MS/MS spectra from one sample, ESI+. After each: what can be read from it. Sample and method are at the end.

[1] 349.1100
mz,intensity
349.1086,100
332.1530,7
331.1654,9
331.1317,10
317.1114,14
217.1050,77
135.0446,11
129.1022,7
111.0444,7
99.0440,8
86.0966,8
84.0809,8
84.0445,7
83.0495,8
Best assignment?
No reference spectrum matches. No confident formula. Low-mass fragments fit 129.1022 C6H13N2O+, 111.0444 C6H7O2+, 99.0440 C5H7O2+, 86.0966 C5H12N+, 84.0809 C5H10N+, 84.0445 C4H6NO+, 83.0495 C5H7O+. Retention 0.7 min.

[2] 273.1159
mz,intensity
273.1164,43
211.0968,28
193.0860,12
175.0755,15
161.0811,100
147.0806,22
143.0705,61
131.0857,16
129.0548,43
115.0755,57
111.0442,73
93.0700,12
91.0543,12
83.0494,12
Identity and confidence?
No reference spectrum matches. Formula candidates: C13H21O4S+ (97% of fragment height). If right, neutral C13H20O4S, [M+H]+. Assuming C13H21O4S+: assigned ions: 211.0968 C11H15O4+, 193.0860 C11H13O3+, 175.0755 C11H11O2+, 161.0811 C7H13O4+, 147.0806 C10H11O+, 143.0705 C7H11O3+, 131.0857 C10H11+, 129.0548 C6H9O3+, 115.0755 C6H11O2+, 111.0442 C6H7O2+, 93.0700 C7H9+, 91.0543 C7H7+, 83.0494 C5H7O+. Retention 0.9 min.

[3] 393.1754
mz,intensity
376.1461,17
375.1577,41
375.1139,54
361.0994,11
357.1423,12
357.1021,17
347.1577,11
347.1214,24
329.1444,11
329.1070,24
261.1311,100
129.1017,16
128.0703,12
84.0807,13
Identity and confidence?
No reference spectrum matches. No confident formula. Low-mass fragments fit 128.0703 C6H10NO2+, 84.0807 C5H10N+. Retention 2.7 min.

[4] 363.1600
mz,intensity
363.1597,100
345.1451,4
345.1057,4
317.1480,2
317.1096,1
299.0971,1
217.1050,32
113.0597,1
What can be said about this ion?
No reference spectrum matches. No confident formula. Retention 2.7 min.

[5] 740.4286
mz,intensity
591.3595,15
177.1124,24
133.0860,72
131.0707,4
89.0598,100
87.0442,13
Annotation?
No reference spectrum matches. Formula candidates: C31H66NO18+ (97% of fragment height). Low-mass fragments fit 133.0860 C6H13O3+, 89.0598 C4H9O2+, 87.0442 C4H7O2+. Commonly read as 133.0860 (polyethylene glycol unit), 89.0598 (polyethylene glycol unit), though other structures fit. Retention 4.4 min.

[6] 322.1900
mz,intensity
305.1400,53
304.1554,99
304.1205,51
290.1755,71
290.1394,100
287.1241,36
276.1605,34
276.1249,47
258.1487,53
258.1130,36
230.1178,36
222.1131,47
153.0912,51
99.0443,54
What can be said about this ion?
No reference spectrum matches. No confident formula. Low-mass fragments fit 99.0443 C5H7O2+. Retention 5.0 min.

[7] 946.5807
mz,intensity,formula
177.1123,27,C8H17O4+
133.0861,88,C6H13O3+
101.0600,6,C5H9O2+
89.0599,100,C4H9O2+
87.0442,25,C4H7O2+
86.0968,5,
Best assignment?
Ion C41H88NO22+, likely [M+NH4]+ of C41H84O22; structure open. (p = 0.74). Retention 5.2 min.

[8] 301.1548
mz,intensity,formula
301.1545,100,C17H21N2O3+ precursor
286.1313,21,C16H18N2O3+•
269.9684,3,
269.1281,5,C16H17N2O2+ (loss of CH4O)
251.0916,5,
223.0971,3,
205.0862,3,C12H13O3+ (loss of C5H8N2)
195.1164,3,C15H15+ (loss of C2H6N2O3)
177.0910,2,C11H13O2+ (loss of C6H8N2O)
163.0759,3,C10H11O2+ (loss of C7H10N2O)
109.0649,2,C7H9O+ (loss of C10H12N2O2)
107.0856,2,C8H11+ (loss of C9H10N2O3)
95.0492,2,C6H7O+
92.0262,18,C6H4O+•
Which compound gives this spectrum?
Tentative composition C17H21N2O3+. (p = 0.54). Retention 5.8 min.

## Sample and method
Source given for the study: environmental samples
Mass spectrometer: Q Exactive
Material: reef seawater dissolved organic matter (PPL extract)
Setting: coral reef, Moorea
Extract: solid-phase extraction (PPL)
Study: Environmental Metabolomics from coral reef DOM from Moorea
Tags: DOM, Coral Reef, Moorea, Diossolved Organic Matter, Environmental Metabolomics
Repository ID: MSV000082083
